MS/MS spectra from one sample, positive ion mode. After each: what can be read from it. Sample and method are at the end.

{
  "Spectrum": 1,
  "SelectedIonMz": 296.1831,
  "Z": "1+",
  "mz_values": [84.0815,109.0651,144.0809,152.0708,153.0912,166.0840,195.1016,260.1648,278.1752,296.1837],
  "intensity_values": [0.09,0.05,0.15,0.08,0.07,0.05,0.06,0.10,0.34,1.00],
  "ion": ["C5H10N+","C7H9O+ loss of C7H18NNaO3","C10H10N+ loss of C4H17NaO4","C8H10NO2+ loss of C6H17NaO2","C9H13O2+ loss of C5H14NNaO2","C7H13NNaO2+ loss of C7H14O2","C11H15O3+ loss of C3H12NNaO","","","precursor"]
}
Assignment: Tentative composition C14H27NNaO4+. Eluted at 6.6 min.

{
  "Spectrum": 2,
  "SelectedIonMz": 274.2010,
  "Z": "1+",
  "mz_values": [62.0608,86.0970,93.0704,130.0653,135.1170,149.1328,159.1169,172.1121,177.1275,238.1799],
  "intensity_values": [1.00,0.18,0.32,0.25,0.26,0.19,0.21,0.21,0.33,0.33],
  "ion": ["C2H8NO+","C5H12N+ loss of C9H16O4","C7H9+ loss of C7H19NO4","C9H8N+ loss of C5H20O4","C10H15+ loss of C4H13NO4","C11H17+ loss of C3H11NO4","C12H15+ loss of C2H13NO4","C12H14N+ loss of C2H14O4","C12H17O+ loss of C2H11NO3",""]
}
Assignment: C14H28NO4+; most likely C14H27NO4 as [M+H]+. No structure assigned. Eluted at 6.6 min.

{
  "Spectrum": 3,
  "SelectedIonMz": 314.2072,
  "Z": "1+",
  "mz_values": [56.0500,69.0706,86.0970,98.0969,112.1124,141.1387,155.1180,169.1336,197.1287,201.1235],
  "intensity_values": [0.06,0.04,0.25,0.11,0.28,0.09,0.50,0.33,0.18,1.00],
  "ion": ["C3H6N+","","C5H12N+","C6H12N+","C7H14N+","C8H17N2+ loss of C7H11NO4","C8H15N2O+ loss of C7H13NO3","C9H17N2O+ loss of C6H11NO3","C10H17N2O2+ loss of C5H11NO2","C9H17N2O3+ loss of C6H11NO"]
}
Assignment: C15H28N3O4+; most likely C15H27N3O4 as [M+H]+. No structure assigned. Class: Carboxylic acids and derivatives. Eluted at 6.6 min.

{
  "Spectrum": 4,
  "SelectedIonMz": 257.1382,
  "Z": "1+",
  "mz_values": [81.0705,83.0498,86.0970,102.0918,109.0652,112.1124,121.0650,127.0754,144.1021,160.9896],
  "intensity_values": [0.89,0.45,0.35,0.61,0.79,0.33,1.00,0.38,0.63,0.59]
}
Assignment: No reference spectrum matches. Formula: undetermined. Small ions: 127.0754 C7H11O2+, 121.0650 C8H9O+, 112.1124 C7H14N+, 109.0652 C7H9O+, 102.0918 C5H12NO+, 86.0970 C5H12N+, 83.0498 C5H7O+, 81.0705 C6H9+. Commonly read as 86.0970 (leucine or isoleucine immonium), though other structures fit. Eluted at 6.6 min.

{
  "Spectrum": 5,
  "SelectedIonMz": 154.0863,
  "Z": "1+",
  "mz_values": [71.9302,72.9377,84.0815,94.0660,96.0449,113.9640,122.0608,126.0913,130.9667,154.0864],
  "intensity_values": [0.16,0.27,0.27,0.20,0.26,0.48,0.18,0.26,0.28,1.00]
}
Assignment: Composition C8H12NO2+; not identified further. Eluted at 6.6 min.

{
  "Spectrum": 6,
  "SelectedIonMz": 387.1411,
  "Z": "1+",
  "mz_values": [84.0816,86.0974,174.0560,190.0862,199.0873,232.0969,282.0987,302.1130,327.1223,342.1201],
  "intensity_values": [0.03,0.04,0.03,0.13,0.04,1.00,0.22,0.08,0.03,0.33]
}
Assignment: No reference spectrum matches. Formula: undetermined. Precursor loses CH3NO to 342.1201. Eluted at 6.7 min.

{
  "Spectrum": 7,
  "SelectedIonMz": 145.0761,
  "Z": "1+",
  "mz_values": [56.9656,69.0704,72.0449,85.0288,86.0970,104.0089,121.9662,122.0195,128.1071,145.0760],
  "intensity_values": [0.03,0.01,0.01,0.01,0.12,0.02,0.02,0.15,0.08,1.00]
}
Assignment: Composition C9H9N2+; not identified further. Possibly formed in the source. Eluted at 6.7 min.

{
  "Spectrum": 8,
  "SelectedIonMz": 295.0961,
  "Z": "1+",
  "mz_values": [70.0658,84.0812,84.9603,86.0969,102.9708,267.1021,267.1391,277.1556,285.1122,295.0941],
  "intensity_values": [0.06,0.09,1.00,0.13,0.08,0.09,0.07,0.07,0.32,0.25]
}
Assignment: Reads as calcium adduct ion (CaC12H19N2O4+). Eluted at 6.7 min.

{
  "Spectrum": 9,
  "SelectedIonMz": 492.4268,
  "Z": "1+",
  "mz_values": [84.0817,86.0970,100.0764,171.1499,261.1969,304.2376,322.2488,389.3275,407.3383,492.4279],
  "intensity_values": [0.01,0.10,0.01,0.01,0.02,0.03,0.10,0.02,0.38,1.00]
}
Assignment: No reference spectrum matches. Formula candidates: C27H58NO6+, score 0.49. Small ions: 86.0970 C5H12N+. Commonly read as 86.0970 (leucine or isoleucine immonium), though other structures fit. Eluted at 6.7 min.

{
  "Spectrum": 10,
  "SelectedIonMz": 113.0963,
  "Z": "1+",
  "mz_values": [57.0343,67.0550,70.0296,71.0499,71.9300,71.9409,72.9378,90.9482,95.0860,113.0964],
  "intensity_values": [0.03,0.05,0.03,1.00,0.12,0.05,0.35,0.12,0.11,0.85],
  "ion": ["","C5H7+ loss of C2H6O","","C4H7O+ loss of C3H6","","","","","C7H11+ loss of H2O","precursor"]
}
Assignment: Tentative composition C7H13O+. Eluted at 6.7 min.
Chance of each structure for C7H12O [M+H]+: 4-Heptenal, CCC=CCCC=O, p=0.30; 2-methylcyclohexanone, CC1CCCCC1=O, p=0.05; something else, p=0.65

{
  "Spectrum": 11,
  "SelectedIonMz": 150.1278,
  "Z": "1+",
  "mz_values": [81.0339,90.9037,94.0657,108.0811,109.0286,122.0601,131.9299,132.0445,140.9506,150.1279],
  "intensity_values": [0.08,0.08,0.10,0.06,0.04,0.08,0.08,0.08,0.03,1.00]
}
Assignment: Tentative composition C10H16N+. Eluted at 6.7 min.

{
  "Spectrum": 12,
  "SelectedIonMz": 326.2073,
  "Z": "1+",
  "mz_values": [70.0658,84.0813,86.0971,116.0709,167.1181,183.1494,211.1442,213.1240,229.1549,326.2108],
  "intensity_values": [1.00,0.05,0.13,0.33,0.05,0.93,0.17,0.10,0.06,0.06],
  "ion": ["C4H8N+","C5H10N+","C5H12N+","C5H10NO2+","C9H15N2O+ loss of C7H13NO3","C10H19N2O+ loss of C6H9NO3","C11H19N2O2+ loss of C5H9NO2","C10H17N2O3+ loss of C6H11NO","C11H21N2O3+ loss of C5H7NO","precursor"]
}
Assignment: [M+H]+ of C16H27N3O4; a weak lead is Ile-Pro-Pro, CCC(C)C(N)C(=O)N1CCCC1C(=O)N1CCCC1C(=O)O or something close to it. Class: Polypeptides. Eluted at 6.8 min.
Chance of each structure for C16H27N3O4 [M+H]+: Ile-Pro-Pro, CCC(C)C(N)C(=O)N1CCCC1C(=O)N1CCCC1C(=O)O, p=0.54; Leu-Pro-Pro, CC(C)CC(N)C(=O)N1CCCC1C(=O)N1CCCC1C(=O)O, p=0.13; something else, p=0.33

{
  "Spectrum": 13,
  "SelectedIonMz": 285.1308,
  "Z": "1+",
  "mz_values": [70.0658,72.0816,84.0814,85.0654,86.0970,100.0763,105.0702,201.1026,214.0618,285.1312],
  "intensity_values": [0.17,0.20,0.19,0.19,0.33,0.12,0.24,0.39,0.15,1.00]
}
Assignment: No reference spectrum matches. Formula: undetermined. Small ions: 105.0702 C8H9+, 85.0654 C5H9O+, 84.0814 C5H10N+, 70.0658 C4H8N+. Commonly read as 84.0814 (lysine or pipecolate immonium), 70.0658 (proline immonium), though other structures fit. Eluted at 6.8 min.

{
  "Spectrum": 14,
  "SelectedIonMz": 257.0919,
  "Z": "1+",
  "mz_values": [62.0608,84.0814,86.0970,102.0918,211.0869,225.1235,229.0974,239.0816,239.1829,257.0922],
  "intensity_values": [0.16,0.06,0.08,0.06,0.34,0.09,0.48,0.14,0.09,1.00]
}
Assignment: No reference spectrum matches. Formula: undetermined. Precursor loses H2O to 239.0816, CO to 229.0974, CH2O2 to 211.0869. Small ions: 102.0918 C5H12NO+, 86.0970 C5H12N+, 84.0814 C5H10N+, 62.0608 C2H8NO+. Eluted at 6.8 min.

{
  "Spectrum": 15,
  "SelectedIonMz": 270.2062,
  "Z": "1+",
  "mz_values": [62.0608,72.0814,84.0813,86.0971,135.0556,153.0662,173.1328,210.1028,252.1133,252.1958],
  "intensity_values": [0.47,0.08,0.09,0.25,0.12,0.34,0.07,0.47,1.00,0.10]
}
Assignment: Tentative composition C15H28NO3+. Eluted at 6.8 min.

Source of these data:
Organism: Caenorhabditis elegans
MS platform: Q Exactive HF
Genotype: glo-1 null mutant
Material: spent medium (exo-metabolome)
Method: MS2 acquisition: top5
Data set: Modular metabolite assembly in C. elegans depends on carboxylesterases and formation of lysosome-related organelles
